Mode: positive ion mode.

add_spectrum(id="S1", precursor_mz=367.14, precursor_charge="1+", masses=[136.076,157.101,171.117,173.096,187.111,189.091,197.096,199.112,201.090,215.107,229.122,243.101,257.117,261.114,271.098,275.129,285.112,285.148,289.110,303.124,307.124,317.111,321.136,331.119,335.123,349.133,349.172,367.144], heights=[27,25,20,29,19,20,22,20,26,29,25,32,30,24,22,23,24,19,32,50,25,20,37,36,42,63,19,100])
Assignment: Low-mass fragments fit 171.117 C13H15+, 136.076 C8H10NO+. No confident formula. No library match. RT = 250 s

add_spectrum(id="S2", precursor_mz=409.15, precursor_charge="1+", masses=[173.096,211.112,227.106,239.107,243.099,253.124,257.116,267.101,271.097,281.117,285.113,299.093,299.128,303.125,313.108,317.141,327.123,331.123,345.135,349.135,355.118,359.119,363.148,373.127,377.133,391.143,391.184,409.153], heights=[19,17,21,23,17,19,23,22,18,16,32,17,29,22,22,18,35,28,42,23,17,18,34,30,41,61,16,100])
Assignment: No confident formula. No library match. RT = 250 s

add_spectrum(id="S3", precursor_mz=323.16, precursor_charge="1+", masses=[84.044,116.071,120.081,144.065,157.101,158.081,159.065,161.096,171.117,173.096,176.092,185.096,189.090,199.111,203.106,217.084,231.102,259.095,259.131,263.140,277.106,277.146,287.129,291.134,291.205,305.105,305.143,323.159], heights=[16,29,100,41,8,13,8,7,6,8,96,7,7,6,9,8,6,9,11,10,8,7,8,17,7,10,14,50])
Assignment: Low-mass fragments fit 171.117 C13H15+, 159.065 C7H11O4+, 158.081 C7H12NO3+, 144.065 C6H10NO3+, 120.081 C8H10N+, 116.071 C5H10NO2+, 84.044 C4H6NO+. No confident formula. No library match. RT = 253 s

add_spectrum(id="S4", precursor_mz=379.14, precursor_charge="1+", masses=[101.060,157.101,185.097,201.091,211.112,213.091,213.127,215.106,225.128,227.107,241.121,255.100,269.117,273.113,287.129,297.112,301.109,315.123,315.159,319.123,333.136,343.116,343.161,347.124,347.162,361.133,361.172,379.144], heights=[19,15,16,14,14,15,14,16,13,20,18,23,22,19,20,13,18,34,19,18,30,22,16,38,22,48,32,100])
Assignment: Low-mass fragments fit 101.060 C5H9O2+. No confident formula. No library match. RT = 254 s

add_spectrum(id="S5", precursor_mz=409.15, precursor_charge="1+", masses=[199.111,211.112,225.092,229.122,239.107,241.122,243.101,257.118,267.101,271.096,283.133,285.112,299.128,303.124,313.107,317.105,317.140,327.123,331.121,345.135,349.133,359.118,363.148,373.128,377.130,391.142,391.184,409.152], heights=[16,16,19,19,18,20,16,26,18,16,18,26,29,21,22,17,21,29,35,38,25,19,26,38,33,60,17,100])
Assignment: No confident formula. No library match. RT = 256 s

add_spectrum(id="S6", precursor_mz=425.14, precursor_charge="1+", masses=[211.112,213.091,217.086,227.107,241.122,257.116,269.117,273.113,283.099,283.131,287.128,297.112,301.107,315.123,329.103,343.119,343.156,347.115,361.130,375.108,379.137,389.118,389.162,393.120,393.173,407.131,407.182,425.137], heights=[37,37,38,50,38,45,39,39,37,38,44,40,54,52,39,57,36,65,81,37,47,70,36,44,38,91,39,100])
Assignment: Probably not a sample metabolite as such: calcium adduct ion, CaC15H31NO8S+. This scan alone may not settle the call. RT = 258 s

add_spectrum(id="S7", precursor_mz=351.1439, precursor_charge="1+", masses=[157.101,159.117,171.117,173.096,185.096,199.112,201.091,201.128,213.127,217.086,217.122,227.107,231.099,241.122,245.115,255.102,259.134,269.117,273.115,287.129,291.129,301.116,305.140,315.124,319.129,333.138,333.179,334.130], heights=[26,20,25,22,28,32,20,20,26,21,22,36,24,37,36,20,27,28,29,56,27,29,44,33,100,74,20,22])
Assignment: Low-mass fragments fit 171.117 C13H15+, 159.117 C12H15+. No confident formula. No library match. RT = 258 s

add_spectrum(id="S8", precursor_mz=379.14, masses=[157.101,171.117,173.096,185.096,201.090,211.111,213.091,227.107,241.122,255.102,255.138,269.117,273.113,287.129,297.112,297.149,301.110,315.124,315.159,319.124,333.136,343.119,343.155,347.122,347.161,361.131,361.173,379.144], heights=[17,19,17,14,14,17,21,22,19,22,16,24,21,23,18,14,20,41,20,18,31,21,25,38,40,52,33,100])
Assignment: Low-mass fragments fit 171.117 C13H15+. No confident formula. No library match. RT = 261 s

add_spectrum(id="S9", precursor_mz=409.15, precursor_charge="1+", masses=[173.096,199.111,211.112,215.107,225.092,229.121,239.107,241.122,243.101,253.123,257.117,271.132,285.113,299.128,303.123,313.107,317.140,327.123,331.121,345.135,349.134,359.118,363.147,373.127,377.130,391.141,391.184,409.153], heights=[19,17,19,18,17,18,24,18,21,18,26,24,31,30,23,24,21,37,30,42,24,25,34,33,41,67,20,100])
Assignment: No confident formula. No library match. RT = 262 s

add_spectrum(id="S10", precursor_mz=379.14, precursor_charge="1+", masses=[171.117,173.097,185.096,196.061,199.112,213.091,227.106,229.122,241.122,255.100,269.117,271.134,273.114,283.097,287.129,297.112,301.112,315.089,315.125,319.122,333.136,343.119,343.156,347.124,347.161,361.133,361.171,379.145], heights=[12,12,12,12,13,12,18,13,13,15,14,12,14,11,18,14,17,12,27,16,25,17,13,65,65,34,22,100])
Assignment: Low-mass fragments fit 171.117 C13H15+. No confident formula. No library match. RT = 267 s

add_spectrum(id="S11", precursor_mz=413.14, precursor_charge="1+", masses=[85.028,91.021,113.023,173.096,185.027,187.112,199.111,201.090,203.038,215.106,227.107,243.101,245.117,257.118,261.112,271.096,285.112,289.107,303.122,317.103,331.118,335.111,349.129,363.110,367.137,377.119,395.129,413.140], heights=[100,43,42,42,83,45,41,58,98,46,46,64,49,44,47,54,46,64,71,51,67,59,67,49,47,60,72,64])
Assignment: Probably not a sample metabolite as such: calcium adduct ion, CaC14H31NO8S+. RT = 267 s

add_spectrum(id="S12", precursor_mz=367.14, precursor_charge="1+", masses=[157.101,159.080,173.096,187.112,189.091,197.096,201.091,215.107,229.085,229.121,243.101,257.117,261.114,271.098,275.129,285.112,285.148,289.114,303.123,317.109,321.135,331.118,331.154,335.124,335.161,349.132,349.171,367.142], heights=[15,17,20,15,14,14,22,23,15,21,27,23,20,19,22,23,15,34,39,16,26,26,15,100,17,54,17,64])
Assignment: No confident formula. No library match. RT = 272 s

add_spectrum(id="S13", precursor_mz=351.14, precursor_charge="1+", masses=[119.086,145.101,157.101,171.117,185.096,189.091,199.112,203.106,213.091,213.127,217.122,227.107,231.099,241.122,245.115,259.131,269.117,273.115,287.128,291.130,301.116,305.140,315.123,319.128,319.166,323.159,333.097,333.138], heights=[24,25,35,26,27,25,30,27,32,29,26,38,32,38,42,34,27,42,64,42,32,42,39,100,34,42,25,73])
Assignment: Low-mass fragments fit 171.117 C13H15+, 119.086 C9H11+. No confident formula. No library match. RT = 272 s

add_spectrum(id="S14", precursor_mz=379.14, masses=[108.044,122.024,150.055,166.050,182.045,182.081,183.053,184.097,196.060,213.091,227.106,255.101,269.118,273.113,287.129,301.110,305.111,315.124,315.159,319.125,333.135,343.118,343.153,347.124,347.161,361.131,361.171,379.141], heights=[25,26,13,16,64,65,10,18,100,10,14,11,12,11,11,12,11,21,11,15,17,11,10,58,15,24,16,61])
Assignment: Low-mass fragments fit 108.044 C6H6NO+. No confident formula. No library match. RT = 273 s

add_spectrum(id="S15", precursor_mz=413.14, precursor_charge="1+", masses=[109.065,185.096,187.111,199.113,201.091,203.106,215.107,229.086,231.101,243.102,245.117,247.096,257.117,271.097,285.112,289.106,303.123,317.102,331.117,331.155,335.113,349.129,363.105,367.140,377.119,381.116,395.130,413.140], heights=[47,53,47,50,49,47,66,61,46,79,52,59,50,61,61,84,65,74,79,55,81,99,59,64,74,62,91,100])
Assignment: Probably not a sample metabolite as such: calcium adduct ion, CaC14H31NO8S+. RT = 277 s

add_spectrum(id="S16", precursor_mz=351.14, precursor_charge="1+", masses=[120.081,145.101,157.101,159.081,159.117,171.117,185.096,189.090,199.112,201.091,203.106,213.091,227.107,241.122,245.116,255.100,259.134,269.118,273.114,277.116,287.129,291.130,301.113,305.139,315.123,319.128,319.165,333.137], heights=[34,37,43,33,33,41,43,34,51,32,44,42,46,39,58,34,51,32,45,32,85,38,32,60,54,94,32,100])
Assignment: Probably not a sample metabolite as such: calcium adduct ion, CaC18H28O2Cl+. RT = 279 s

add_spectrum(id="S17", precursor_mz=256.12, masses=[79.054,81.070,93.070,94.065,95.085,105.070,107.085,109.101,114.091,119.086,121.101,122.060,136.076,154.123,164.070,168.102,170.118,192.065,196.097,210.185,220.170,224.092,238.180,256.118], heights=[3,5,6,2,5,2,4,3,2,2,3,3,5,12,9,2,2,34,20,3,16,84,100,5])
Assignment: Low-mass fragments fit 154.123 C9H16NO+, 95.085 C7H11+, 93.070 C7H9+. No confident formula. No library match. RT = 280 s

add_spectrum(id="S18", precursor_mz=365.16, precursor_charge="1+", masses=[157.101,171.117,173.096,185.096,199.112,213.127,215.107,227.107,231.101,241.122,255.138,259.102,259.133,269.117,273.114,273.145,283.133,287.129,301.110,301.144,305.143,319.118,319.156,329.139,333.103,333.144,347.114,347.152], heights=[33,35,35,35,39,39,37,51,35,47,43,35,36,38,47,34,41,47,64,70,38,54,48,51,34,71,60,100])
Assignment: Low-mass fragments fit 171.117 C13H15+. No confident formula. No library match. RT = 282 s

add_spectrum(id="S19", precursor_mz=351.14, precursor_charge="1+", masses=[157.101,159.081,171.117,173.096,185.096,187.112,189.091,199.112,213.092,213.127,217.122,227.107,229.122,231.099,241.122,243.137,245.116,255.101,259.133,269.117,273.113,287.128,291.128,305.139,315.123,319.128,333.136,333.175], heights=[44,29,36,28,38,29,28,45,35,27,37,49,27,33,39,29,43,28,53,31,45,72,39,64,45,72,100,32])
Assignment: Probably not a sample metabolite as such: calcium adduct ion, CaC18H28O2Cl+. RT = 285 s

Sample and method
Source given for the study: environmental samples
Mass spectrometer: Q Exactive
Study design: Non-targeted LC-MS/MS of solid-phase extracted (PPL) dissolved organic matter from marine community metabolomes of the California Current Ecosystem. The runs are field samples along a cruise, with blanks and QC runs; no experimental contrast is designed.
Run details: method: C18 reverse phase, positive ESI, Q Exactive; extract: PPL solid-phase extraction, methanol elution; latitude and longitude as deposited: 34.85 N, 121.42 W; material: seawater dissolved organic matter
Dataset: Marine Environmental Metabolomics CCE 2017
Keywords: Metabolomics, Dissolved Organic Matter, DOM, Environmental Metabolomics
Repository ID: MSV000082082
